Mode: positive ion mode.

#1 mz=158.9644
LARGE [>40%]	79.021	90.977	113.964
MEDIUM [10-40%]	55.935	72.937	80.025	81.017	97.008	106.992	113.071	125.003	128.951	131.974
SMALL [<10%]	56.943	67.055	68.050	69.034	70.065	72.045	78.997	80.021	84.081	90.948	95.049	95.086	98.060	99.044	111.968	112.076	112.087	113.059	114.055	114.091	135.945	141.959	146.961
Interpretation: Reads as inorganic or metal-containing ion. This scan alone may not settle the call. Confidence 0.78. Retention 0.2 min.

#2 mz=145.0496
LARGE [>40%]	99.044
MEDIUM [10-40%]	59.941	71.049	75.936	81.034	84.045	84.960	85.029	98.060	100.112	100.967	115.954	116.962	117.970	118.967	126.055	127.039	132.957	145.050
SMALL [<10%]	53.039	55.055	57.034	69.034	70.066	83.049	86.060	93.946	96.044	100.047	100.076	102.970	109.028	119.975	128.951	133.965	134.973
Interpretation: The ion is C6H9O4+. Retention 0.3 min.

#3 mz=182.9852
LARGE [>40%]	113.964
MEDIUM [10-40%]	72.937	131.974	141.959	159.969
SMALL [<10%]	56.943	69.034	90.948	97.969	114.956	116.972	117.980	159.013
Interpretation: Reads as inorganic or metal-containing ion. Confidence 0.80. Retention 0.3 min.

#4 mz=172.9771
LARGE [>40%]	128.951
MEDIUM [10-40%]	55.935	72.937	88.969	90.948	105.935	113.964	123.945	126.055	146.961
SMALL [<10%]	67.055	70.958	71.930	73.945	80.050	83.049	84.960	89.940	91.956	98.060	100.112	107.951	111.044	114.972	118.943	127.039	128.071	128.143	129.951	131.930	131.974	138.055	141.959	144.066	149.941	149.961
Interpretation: Reads as inorganic or metal-containing ion. Confidence 0.80. Retention 0.3 min.

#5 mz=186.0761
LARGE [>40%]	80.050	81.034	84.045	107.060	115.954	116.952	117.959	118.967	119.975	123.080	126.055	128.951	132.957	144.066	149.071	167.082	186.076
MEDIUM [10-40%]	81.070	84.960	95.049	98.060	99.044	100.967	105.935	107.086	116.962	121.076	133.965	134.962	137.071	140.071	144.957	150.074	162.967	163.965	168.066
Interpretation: The ion is C8H12NO4+. This scan alone may not settle the call. Much of the strong signal is not assigned to this ion. Retention 0.3 min.

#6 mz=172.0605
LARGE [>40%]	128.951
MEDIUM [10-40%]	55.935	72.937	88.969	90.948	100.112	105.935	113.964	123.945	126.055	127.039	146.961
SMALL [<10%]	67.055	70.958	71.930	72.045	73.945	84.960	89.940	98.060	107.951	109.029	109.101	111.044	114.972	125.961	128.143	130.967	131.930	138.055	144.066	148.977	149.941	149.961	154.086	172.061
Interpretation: The ion is C7H10NO4+. This scan alone may not settle the call. Much of the strong signal is not assigned to this ion. Retention 0.4 min.

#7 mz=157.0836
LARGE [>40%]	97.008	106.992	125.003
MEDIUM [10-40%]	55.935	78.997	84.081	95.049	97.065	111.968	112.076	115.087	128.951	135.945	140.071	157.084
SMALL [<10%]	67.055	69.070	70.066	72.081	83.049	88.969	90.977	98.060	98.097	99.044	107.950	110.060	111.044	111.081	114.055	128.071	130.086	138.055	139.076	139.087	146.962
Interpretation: Low-mass fragments fit 128.071 C6H10NO2+, 115.087 C5H11N2O+, 112.076 C6H10NO+, 111.044 C6H7O2+, 98.060 C5H8NO+, 84.081 C5H10N+, 83.049 C5H7O+. Retention 0.4 min.

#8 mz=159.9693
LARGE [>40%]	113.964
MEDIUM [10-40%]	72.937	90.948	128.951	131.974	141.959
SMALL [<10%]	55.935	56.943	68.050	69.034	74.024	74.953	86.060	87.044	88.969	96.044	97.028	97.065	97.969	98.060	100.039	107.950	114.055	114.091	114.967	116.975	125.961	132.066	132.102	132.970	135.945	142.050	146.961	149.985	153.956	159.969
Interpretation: Reads as inorganic or metal-containing ion. Confidence 0.80. Retention 0.4 min.

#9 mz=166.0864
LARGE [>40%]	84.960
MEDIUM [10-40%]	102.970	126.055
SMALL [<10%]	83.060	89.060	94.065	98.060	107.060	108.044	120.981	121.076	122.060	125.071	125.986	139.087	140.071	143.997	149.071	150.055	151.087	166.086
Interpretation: The ion is C9H12NO2+. This scan alone may not settle the call. Much of the strong signal is not assigned to this ion. Retention 0.4 min.

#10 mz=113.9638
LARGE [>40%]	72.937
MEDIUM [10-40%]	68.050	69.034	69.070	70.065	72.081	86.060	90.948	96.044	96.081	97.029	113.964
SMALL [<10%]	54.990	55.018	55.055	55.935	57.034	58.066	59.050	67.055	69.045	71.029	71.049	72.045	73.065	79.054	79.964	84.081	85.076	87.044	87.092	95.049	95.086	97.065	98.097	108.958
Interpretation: Reads as iron adduct ion (FeC2H4NO+). Confidence 0.97. Retention 0.5 min.

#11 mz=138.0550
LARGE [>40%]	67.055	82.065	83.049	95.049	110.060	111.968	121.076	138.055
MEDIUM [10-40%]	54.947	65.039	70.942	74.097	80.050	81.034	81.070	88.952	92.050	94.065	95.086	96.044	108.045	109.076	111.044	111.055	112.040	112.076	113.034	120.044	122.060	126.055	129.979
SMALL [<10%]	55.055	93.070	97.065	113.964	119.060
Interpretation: The ion is C7H8NO2+. Confidence 0.99. Retention 0.5 min.
Fragment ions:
55.055 = C4H7+ (C3HNO2 lost)
65.039 = C5H5+ (C2H3NO2 lost)
67.055 = C5H7+ (C2HNO2 lost)
80.050 = C5H6N+ (C2H2O2 lost)
81.034 = C5H5O+ (C2H3NO lost)
82.065 = C5H8N+ (C2O2 lost)
83.049 = C5H7O+ (C2HNO lost)
92.050 = C6H6N+ (CH2O2 lost)
94.065 = C6H8N+ (CO2 lost)
95.049 = C6H7O+ (HNCO lost)
96.044 = C5H6NO+ (C2H2O lost)
108.045 = C6H6NO+ (CH2O lost)
110.060 = C6H8NO+ (CO lost)
111.044 = C6H7O2+ (HCN lost)
112.040 = C5H6NO2+ (C2H2 lost)
120.044 = C7H6NO+ (H2O lost)
138.055 = precursor

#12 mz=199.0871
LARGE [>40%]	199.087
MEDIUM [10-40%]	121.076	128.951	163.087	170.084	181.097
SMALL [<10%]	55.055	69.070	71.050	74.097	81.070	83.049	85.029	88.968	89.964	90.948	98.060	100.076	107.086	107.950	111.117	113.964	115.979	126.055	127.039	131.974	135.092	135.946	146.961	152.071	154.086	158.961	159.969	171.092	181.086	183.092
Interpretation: Mass differences fit CO to 171.092. Low-mass fragments fit 171.092 C11H11N2+, 135.092 C8H11N2+, 121.076 C7H9N2+, 111.117 C8H15+, 107.086 C8H11+, 83.049 C5H7O+, 81.070 C6H9+, 71.050 C4H7O+, 69.070 C5H9+, 55.055 C4H7+. Retention 0.5 min.

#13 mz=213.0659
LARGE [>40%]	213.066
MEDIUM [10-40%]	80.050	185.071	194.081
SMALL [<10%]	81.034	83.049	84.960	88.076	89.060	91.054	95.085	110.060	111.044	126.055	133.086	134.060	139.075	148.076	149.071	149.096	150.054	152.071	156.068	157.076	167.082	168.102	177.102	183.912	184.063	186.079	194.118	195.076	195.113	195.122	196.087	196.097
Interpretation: Likely formula C12H8N2O2 ([M+H]+, ion C12H9N2O2+). Retention 0.6 min.

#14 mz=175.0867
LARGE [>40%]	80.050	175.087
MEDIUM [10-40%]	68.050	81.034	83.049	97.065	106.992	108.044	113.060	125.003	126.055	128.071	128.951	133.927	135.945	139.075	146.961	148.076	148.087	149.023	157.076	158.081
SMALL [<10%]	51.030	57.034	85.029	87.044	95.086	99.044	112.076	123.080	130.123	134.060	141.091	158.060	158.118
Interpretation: Tentative composition C10H11N2O+. This scan alone may not settle the call. Confidence 0.80. Retention 0.6 min.
Fragment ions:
57.034 = C3H5O+
68.050 = C4H6N+
80.050 = C5H6N+ (C5H5NO lost)
81.034 = C5H5O+ (C5H6N2 lost)
83.049 = C5H7O+ (C5H4N2 lost)
97.065 = C6H9O+ (C4H2N2 lost)
108.044 = C6H6NO+ (C4H5N lost)
134.060 = C8H8NO+ (C2H3N lost)
148.076 = C9H10NO+ (HCN lost)
157.076 = C10H9N2+ (H2O lost)
158.060 = C10H8NO+ (NH3 lost)
175.087 = precursor

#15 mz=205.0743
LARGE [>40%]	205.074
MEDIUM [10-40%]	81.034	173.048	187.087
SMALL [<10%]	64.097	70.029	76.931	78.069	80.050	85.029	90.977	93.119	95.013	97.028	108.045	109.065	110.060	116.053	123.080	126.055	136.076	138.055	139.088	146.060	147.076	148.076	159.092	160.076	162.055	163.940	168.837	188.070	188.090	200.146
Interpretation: Mass differences fit CH4O to 173.048. Low-mass fragments fit 138.055 C7H8NO2+, 136.076 C8H10NO+, 126.055 C6H8NO2+, 123.080 C8H11O+, 110.060 C6H8NO+, 109.065 C7H9O+, 97.028 C5H5O2+, 85.029 C4H5O2+, 81.034 C5H5O+, 80.050 C5H6N+, 70.029 C3H4NO+. Retention 0.6 min.

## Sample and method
Instrument: Q Exactive
This injection: method: solvent blank; run type: blank
